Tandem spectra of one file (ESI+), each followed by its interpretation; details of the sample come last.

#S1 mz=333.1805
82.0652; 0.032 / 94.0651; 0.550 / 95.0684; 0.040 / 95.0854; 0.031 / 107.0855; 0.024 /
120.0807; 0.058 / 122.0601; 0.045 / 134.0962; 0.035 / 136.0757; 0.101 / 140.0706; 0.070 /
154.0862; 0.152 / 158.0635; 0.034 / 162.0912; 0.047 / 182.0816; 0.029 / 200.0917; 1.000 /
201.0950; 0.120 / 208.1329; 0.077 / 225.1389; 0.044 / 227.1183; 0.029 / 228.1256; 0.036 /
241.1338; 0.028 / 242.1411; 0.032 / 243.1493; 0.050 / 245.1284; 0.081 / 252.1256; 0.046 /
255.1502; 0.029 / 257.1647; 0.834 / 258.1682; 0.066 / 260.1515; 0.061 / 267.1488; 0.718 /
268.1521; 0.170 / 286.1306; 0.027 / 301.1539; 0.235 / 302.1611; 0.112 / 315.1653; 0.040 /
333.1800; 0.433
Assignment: Precursor loses CH4O to 301.1539. Tentative composition C18H25N2O4+. Estimated probability 0.70. Eluted at 2.8 min.

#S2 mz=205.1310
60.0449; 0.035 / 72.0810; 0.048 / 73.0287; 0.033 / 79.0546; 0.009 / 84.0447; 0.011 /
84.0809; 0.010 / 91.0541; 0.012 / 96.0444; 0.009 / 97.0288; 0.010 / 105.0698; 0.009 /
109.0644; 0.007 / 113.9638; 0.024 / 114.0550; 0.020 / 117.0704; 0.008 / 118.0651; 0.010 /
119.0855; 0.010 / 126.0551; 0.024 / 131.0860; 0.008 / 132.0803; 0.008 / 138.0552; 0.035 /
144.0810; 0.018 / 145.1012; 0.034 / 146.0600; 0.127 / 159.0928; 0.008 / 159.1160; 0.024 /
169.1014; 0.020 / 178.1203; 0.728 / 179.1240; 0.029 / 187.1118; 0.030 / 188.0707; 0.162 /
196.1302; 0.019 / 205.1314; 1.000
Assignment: Precursor loses HCN to 178.1203. Tentative composition C10H18N2NaO+. Estimated probability 0.73. Eluted at 2.5 min.

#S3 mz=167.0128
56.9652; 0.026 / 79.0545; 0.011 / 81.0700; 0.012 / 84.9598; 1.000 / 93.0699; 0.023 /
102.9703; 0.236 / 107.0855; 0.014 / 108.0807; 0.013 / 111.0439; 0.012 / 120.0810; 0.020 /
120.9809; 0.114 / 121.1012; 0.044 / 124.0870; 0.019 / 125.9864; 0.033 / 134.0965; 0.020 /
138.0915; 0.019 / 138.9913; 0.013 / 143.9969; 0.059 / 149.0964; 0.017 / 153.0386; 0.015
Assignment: Likely inorganic or metal-containing ion. Estimated probability 0.80. Eluted at 2.8 min.

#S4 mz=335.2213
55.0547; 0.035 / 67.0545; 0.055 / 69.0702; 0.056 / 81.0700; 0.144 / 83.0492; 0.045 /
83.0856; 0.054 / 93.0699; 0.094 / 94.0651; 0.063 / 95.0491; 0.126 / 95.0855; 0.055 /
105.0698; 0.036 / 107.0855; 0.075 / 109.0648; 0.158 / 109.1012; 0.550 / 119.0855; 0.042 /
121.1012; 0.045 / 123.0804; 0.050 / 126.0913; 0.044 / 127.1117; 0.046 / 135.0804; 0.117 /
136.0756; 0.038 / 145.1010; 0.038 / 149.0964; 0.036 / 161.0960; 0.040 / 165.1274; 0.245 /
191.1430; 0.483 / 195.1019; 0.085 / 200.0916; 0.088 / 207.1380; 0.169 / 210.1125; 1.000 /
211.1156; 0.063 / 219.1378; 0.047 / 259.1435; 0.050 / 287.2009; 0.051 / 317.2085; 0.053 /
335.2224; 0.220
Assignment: The ion is C20H31O4+. Estimated probability 1.00. Eluted at 2.7 min.

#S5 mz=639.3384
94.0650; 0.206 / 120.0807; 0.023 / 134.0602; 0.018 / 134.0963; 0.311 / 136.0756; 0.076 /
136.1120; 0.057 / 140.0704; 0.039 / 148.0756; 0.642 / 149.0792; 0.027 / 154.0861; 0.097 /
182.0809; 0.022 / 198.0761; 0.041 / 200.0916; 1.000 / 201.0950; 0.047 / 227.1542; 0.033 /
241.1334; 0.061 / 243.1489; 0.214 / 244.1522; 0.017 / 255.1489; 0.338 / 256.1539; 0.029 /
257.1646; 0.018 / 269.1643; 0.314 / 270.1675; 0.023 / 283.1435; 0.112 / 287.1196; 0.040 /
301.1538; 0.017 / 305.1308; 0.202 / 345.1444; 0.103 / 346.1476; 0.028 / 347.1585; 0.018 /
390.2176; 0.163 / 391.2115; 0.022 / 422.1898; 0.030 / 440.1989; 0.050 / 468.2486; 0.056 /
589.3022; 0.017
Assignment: By mass alone: 136.0756 C8H10NO+, 134.0963 C9H12N+, 94.0650 C6H8N+. No formula scored well. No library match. Eluted at 2.9 min.

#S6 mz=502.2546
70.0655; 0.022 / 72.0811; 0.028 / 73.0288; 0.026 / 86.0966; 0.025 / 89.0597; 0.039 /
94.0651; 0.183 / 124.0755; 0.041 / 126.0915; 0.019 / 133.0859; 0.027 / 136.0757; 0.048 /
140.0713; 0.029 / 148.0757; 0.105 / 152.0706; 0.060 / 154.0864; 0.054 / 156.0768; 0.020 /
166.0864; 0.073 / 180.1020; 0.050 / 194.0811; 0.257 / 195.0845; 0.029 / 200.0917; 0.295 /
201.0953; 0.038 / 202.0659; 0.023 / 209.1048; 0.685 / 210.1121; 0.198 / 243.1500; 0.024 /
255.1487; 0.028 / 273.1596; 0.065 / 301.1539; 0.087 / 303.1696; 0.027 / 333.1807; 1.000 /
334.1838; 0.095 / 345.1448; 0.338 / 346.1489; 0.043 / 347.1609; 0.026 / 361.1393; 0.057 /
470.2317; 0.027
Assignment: By mass alone: 154.0864 C8H12NO2+, 152.0706 C8H10NO2+, 94.0651 C6H8N+. Tentative formulas, best first: C26H36N3O7+ (score 0.24, explains 93%). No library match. Eluted at 2.6 min.

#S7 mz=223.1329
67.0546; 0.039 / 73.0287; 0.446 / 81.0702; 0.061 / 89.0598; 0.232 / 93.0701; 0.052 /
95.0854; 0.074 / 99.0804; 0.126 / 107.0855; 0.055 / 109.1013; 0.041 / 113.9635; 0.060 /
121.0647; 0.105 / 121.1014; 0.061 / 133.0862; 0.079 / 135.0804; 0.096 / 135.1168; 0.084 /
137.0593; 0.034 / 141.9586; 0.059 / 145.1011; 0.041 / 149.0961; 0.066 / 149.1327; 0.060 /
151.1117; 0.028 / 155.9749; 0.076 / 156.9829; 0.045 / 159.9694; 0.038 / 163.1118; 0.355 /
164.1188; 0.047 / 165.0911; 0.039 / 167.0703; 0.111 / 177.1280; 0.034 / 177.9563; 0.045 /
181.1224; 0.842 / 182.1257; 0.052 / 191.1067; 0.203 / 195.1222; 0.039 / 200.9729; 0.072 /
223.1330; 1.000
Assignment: Precursor loses CH4O to 191.1067, C2H2O to 181.1224, C4H8 to 167.0703, C2H4O2 to 163.1118. C13H19O3+; most likely C13H18O3 as [M+H]+. No structure assigned. Estimated probability 0.71. Eluted at 2.7 min.

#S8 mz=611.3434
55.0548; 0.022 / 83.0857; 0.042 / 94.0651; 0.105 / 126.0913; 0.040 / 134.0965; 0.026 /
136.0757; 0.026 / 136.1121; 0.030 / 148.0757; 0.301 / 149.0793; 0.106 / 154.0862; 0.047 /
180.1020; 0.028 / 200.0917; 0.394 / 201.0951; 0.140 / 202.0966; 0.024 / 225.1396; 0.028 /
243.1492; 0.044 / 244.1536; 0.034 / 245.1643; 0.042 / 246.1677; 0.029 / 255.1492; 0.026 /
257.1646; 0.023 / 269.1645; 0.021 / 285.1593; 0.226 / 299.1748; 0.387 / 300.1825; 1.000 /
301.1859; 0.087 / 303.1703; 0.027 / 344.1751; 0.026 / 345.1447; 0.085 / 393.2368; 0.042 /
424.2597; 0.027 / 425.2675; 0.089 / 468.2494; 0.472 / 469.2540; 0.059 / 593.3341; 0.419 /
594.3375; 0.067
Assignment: Precursor loses H2O to 593.3341. C33H47N4O7+; most likely C33H46N4O7 as [M+H]+. No structure assigned. Likely class: Tetrapyrroles and derivatives. This scan alone may not settle the call. Estimated probability 0.83. Eluted at 2.7 min.

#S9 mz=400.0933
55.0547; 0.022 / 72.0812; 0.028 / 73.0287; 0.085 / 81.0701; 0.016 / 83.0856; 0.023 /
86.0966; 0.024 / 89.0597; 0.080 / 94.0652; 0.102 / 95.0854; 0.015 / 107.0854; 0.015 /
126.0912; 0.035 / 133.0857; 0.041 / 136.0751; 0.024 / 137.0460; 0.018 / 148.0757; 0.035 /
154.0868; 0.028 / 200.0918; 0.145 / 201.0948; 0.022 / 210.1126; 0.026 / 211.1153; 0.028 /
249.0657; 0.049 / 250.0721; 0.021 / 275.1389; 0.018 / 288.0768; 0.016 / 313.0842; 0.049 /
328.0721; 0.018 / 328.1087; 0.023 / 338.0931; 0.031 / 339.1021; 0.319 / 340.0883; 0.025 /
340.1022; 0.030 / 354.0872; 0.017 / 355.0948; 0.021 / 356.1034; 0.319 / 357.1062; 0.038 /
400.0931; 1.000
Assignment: Precursor loses CO2 to 356.1034. By mass alone: 94.0652 C6H8N+, 89.0597 C4H9O2+, 73.0287 C3H5O2+. No formula scored well. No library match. Eluted at 2.6 min.

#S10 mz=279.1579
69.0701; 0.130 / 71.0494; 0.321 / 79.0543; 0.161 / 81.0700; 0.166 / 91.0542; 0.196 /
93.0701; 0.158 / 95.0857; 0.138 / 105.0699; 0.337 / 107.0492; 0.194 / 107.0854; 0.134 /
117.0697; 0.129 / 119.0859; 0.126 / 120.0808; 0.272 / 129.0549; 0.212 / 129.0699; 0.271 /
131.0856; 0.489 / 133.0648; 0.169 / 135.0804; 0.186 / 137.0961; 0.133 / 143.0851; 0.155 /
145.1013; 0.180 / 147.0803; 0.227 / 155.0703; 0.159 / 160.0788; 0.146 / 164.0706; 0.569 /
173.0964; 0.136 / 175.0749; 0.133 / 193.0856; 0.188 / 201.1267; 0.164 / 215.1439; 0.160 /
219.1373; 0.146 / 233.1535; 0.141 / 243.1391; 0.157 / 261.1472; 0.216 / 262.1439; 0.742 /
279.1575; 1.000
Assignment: Precursor loses H2O to 261.1472, CH2O2 to 233.1535, C2H4O2 to 219.1373. By mass alone: 131.0856 C10H11+, 105.0699 C8H9+, 71.0494 C4H7O+. No formula scored well. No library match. Eluted at 2.8 min.

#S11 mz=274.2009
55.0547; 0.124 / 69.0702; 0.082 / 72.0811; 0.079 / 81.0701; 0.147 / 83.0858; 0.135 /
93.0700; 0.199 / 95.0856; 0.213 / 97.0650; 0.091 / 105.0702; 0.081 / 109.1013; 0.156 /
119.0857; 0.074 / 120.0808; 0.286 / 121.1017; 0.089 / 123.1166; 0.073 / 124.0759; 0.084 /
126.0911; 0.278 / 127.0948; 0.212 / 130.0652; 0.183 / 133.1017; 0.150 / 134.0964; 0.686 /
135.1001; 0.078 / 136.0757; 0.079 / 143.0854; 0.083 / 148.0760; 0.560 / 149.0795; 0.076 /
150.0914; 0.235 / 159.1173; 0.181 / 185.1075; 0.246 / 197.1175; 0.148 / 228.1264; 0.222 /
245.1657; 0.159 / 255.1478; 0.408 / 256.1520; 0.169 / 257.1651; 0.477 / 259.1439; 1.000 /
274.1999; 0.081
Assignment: The ion is C14H28NO4+. This scan alone may not settle the call. Estimated probability 0.98. Eluted at 2.8 min.

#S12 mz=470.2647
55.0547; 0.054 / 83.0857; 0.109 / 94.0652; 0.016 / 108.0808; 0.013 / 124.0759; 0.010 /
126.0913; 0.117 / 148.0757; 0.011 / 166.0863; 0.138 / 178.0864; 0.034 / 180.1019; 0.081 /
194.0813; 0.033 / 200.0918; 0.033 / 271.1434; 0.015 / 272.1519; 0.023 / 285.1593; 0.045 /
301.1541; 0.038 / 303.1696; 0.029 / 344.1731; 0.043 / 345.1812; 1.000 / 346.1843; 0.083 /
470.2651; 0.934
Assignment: Tentative composition C26H36N3O5+. Possibly formed in the source. Estimated probability 0.83. Eluted at 2.6 min.

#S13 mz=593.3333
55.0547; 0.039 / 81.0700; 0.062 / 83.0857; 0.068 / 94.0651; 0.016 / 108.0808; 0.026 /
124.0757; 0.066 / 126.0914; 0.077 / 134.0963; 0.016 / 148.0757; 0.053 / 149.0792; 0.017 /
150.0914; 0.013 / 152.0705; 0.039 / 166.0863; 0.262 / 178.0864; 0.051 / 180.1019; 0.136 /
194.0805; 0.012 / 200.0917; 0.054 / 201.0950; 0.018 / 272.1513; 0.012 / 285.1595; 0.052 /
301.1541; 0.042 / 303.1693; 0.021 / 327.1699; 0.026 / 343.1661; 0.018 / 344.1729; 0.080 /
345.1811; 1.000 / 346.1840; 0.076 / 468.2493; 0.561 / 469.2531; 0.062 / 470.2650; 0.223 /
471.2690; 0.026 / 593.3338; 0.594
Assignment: [M+H]+ of C33H44N4O6; best candidate, uncertain: Urobilinogen, CCC1=C(C)C(Cc2[nH]c(Cc3[nH]c(CC4NC(=O)C(C)=C4CC)c(C)c3CCC(=O)O)c(CCC(=O)O)c2C)NC1=O. Likely class: Tetrapyrroles and derivatives. Estimated probability 0.54. Eluted at 2.6 min.
Structure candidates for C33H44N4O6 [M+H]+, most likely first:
  Urobilinogen, CCC1=C(C)C(Cc2[nH]c(Cc3[nH]c(CC4NC(=O)C(C)=C4CC)c(C)c3CCC(=O)O)c(CCC(=O)O)c2C)NC1=O, p=54%
  something else, p=46%

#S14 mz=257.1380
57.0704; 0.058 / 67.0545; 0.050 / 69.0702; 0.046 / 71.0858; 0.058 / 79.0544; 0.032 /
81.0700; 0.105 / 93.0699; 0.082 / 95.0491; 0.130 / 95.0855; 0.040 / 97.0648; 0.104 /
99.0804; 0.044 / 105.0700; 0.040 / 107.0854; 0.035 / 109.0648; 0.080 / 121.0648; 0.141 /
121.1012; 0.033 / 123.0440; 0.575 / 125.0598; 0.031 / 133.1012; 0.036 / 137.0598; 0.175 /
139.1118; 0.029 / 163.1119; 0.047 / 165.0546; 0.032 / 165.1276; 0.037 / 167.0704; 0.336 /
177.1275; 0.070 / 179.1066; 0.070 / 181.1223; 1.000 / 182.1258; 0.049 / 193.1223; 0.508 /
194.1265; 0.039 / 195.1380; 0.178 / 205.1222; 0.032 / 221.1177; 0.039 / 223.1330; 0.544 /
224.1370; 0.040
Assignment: Precursor loses CH2O2 + H2O to 193.1223. C13H21O5+; most likely C13H20O5 as [M+H]+. No structure assigned. Estimated probability 0.83. Eluted at 2.8 min.

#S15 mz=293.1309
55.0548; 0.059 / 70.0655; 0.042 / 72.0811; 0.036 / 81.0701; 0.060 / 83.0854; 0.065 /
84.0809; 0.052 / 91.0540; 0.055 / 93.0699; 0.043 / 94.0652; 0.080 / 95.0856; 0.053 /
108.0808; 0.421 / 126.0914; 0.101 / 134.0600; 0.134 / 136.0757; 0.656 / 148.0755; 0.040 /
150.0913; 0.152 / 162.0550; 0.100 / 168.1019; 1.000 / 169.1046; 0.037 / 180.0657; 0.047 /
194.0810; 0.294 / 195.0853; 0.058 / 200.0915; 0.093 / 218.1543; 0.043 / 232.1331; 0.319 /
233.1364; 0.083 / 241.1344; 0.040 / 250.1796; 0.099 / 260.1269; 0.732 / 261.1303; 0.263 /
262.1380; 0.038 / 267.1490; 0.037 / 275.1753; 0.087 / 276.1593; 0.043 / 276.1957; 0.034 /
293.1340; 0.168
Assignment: By mass alone: 150.0913 C9H12NO+, 136.0757 C8H10NO+, 108.0808 C7H10N+. No formula scored well. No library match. Eluted at 2.7 min.

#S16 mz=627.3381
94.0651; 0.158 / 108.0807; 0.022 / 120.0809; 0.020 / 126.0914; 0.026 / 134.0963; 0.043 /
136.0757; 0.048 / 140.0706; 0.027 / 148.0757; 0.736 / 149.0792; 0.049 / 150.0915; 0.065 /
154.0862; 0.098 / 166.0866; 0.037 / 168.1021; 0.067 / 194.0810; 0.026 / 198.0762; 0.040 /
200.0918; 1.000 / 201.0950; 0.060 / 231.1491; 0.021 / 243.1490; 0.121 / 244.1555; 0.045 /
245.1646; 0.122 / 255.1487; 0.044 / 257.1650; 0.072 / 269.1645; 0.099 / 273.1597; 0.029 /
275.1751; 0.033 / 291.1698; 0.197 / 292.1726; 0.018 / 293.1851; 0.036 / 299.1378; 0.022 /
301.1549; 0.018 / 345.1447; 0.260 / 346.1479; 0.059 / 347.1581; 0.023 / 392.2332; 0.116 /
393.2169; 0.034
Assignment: C33H47N4O8+; most likely C33H46N4O8 as [M+H]+. No structure assigned. This scan alone may not settle the call. Estimated probability 0.76. Eluted at 2.9 min.

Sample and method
Source given for the study: environmental samples
MS platform: Q Exactive
Preparation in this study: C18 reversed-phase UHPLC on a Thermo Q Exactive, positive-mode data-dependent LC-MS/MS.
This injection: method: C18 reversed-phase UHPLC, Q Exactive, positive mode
Study: EMP 500 Metabolomics
Repository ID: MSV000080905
